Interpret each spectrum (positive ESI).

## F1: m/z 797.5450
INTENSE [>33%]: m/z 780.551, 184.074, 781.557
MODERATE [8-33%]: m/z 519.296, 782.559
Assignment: Tentative composition C41H79N2NaO9P+. This ion alone may not settle the call. Elutes at 8.7 min.

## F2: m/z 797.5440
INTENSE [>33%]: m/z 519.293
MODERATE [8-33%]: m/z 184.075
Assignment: Tentative composition C41H79N2NaO9P+. This ion alone may not settle the call. Elutes at 8.3 min.

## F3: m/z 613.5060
INTENSE [>33%]: m/z 335.258 [C21H35O3+], 595.481, 333.242 [C21H33O3+], 261.222 [C18H29O+], 337.273 [C21H37O3+], 596.476, 595.454
MODERATE [8-33%]: m/z 259.204 [C18H27O+], 521.438 [C29H61O7+ (C7H8 lost)], 336.266, 161.131, 529.388, 173.135, 243.211 [C18H27+], 159.120, 241.193 [C18H25+], 389.309, 149.136
Assignment: Tentative composition C36H69O7+. Elutes at 6.8 min.

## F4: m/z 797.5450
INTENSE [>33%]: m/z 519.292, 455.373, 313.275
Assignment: Tentative composition C41H79N2NaO9P+. This ion alone may not settle the call. Elutes at 8.1 min.

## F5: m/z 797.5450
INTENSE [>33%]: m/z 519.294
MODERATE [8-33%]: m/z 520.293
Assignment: Tentative composition C41H79N2NaO9P+. This ion alone may not settle the call. Elutes at 8.2 min.

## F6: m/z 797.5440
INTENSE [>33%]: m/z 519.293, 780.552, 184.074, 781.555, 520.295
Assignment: Tentative composition C41H79N2NaO9P+. This ion alone may not settle the call. Elutes at 8.5 min.

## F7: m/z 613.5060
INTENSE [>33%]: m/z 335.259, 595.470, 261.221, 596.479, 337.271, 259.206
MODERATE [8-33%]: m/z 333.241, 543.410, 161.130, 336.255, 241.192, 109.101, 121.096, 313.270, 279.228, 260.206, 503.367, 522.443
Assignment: Tentative composition C36H69O7+. This scan alone may not settle the call. Elutes at 6.9 min.

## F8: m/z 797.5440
INTENSE [>33%]: m/z 519.297, 184.073 [C5H15NO4P+], 519.277 [C25H44O9P+]
Assignment: Tentative composition C43H78N2O9P+. Elutes at 7.4 min.

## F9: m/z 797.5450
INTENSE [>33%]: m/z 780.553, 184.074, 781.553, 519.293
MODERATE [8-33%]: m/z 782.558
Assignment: Tentative composition C41H79N2NaO9P+. This ion alone may not settle the call. Elutes at 8.7 min.

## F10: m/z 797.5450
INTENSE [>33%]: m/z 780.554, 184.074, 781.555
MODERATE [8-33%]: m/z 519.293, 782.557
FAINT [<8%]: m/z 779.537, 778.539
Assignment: Tentative composition C41H79N2NaO9P+. This ion alone may not settle the call. Elutes at 8.7 min.

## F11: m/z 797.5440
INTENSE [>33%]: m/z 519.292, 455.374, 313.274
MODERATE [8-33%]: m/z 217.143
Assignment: Tentative composition C41H79N2NaO9P+. This ion alone may not settle the call. Elutes at 8.1 min.

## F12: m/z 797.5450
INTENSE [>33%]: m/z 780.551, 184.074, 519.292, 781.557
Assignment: Tentative composition C41H79N2NaO9P+. This ion alone may not settle the call. Elutes at 8.6 min.

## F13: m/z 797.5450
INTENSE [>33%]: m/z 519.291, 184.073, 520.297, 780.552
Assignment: Tentative composition C41H79N2NaO9P+. This ion alone may not settle the call. Elutes at 8.3 min.

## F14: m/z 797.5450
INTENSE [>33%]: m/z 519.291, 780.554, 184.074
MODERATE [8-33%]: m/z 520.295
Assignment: Tentative composition C41H79N2NaO9P+. This ion alone may not settle the call. Elutes at 8.4 min.

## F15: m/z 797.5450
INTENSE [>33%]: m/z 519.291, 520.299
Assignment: Tentative composition C41H79N2NaO9P+. This ion alone may not settle the call. Elutes at 7.9 min.

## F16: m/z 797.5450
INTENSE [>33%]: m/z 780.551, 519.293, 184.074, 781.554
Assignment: Tentative composition C41H79N2NaO9P+. This ion alone may not settle the call. Elutes at 8.5 min.

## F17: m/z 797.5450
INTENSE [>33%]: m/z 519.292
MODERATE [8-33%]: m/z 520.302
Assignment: Tentative composition C41H79N2NaO9P+. This ion alone may not settle the call. Elutes at 8.1 min.

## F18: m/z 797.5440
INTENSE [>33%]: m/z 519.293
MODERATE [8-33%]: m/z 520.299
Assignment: Tentative composition C41H79N2NaO9P+. This ion alone may not settle the call. Elutes at 8.0 min.

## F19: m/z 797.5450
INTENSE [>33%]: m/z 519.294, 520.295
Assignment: Tentative composition C41H79N2NaO9P+. This ion alone may not settle the call. Elutes at 8.1 min.

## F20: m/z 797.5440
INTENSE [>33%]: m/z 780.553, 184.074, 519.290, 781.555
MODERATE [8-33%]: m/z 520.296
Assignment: Tentative composition C41H79N2NaO9P+. This ion alone may not settle the call. Elutes at 8.6 min.

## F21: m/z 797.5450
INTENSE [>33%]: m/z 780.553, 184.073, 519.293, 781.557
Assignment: Tentative composition C41H79N2NaO9P+. This ion alone may not settle the call. Elutes at 8.6 min.

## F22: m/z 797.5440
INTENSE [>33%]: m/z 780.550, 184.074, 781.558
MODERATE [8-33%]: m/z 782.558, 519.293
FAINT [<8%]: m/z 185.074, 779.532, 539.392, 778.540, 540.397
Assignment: Tentative composition C41H79N2NaO9P+. This ion alone may not settle the call. Elutes at 8.7 min.

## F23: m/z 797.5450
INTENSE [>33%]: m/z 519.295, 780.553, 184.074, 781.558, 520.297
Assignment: Tentative composition C41H79N2NaO9P+. This ion alone may not settle the call. Elutes at 8.5 min.

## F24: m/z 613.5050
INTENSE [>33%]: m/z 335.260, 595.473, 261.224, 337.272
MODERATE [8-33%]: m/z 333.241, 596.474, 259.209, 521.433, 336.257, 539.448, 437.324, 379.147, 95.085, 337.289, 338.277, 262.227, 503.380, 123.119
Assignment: Tentative composition C36H69O7+. This scan alone may not settle the call. Elutes at 6.8 min.

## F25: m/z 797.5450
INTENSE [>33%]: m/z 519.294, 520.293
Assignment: Tentative composition C41H79N2NaO9P+. This ion alone may not settle the call. Elutes at 8.0 min.

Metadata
Organism: Camellia sinensis
Sample metadata: material: green tea
Title: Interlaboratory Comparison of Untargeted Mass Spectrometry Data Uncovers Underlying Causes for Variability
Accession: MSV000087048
